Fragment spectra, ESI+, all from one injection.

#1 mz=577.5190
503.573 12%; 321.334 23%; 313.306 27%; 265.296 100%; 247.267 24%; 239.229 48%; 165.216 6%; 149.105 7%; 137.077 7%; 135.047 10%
Composition C37H69O4+; not identified further. A better scan would help confirm this. Some main peaks are unassigned, so the spectrum may be mixed. Retention time: 23.5 min.

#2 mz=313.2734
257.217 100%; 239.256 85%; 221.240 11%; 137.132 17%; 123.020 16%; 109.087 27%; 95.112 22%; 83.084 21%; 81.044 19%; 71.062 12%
Composition C19H37O3+; not identified further. A better scan would help confirm this. Some main peaks are unassigned, so the spectrum may be mixed. Retention time: 23.6 min.

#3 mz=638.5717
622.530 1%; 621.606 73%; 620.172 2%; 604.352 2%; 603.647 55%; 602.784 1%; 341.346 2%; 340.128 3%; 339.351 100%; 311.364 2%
Tentative composition C39H76NO5+. Some main peaks are unassigned, so the spectrum may be mixed. Retention time: 23.6 min.

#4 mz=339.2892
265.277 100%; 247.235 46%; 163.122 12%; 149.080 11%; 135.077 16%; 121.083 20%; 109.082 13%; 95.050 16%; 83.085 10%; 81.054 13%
Composition C21H39O3+; not identified further. A better scan would help confirm this. Some main peaks are unassigned, so the spectrum may be mixed. Retention time: 23.6 min.

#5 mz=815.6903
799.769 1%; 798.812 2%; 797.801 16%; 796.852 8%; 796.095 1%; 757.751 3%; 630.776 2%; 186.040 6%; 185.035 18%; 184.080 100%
Tentative composition C47H94N2O6P+. What was isolated is the M+2 isotope of that ion. Retention time: 23.7 min.

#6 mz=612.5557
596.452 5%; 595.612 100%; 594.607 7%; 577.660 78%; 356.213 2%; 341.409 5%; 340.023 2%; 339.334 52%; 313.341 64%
Tentative composition C37H74NO5+. Some main peaks are unassigned, so the spectrum may be mixed. Retention time: 23.7 min.

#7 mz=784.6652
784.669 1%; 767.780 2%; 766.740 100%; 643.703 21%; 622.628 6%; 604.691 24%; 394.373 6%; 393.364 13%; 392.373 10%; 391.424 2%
Composition C46H90NO8+; not identified further. A better scan would help confirm this. Some main peaks are unassigned, so the spectrum may be mixed. Retention time: 23.8 min.

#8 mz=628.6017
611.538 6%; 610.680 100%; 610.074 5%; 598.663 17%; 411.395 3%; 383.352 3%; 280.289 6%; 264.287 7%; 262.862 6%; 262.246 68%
Composition C42H78NO2+; not identified further. A better scan would help confirm this. Some main peaks are unassigned, so the spectrum may be mixed. Retention time: 23.9 min.

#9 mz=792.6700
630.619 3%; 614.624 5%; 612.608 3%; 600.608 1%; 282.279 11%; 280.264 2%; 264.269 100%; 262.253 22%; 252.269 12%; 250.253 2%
Likely the lipid HexCer 42:2;O2 (C48H91NO8, [M+H-H2O]+). Estimated probability 0.81. Retention time: 23.9 min.
Peak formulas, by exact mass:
  614.624 C42H80NO+ loss of C6H10O6
  282.279 C18H36NO+
  264.269 C18H34N+
  262.253 C18H32N+
  252.269 C17H34N+

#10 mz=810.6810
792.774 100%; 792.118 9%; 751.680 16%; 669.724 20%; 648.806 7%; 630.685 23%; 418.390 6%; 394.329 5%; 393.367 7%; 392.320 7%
Composition C48H92NO8+; not identified further. A better scan would help confirm this. Some main peaks are unassigned, so the spectrum may be mixed. Retention time: 23.9 min.

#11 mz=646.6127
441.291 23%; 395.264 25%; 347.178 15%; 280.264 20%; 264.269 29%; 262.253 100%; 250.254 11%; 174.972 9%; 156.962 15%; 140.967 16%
Tentatively the lipid Cer 42:3;O2 (C42H79NO3, [M+H]+). Another ion of the same compound would help confirm this. Estimated probability 0.51. Retention time: 23.9 min.
Peak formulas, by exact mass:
  280.264 C18H34NO+
  264.269 C18H34N+
  262.253 C18H32N+
  250.254 C17H32N+

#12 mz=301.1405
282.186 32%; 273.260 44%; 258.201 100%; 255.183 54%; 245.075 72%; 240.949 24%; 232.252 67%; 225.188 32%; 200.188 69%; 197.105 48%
Composition C16H22NaO4+; not identified further. Another ion of the same compound would help confirm this. Some main peaks are unassigned, so the spectrum may be mixed. Retention time: 24.0 min.

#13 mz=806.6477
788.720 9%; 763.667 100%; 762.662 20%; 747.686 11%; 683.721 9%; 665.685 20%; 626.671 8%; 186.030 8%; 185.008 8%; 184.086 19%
Tentative composition C46H89NNaO8+. Another ion of the same compound would help confirm this. Retention time: 24.0 min.

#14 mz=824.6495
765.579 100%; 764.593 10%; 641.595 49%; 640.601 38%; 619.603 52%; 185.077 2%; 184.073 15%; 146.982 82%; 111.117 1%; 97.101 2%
Tentative composition C46H92NNaO7P+. Estimated probability 0.64. Retention time: 24.2 min.
Peak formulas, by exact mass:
  765.579 C43H83NaO7P+ loss of C3H9N
  764.593 C43H84NNaO6P+ loss of C3H8O
  640.601 C41H79NNaO2+ loss of C5H13O5P
  619.603 C41H79O3+
  146.982 C2H5NaO4P+

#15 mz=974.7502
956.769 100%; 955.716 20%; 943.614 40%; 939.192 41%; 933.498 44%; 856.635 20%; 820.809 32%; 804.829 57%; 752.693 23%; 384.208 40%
Tentative composition C54H104NO13+. A better scan would help confirm this. Retention time: 24.3 min.

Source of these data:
Source: Homo sapiens
Instrument: LTQ Orbitrap Velos
Study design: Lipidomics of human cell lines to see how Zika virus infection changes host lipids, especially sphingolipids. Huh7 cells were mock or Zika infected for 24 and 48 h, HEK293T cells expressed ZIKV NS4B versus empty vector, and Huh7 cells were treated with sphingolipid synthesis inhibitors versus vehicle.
Strain: HEK293T cell line
Genotype: ZIKV NS4B expression
Material: cultured cells (lipid extract)
Method: positive ion mode lipidomics, LC-MS/MS
Project: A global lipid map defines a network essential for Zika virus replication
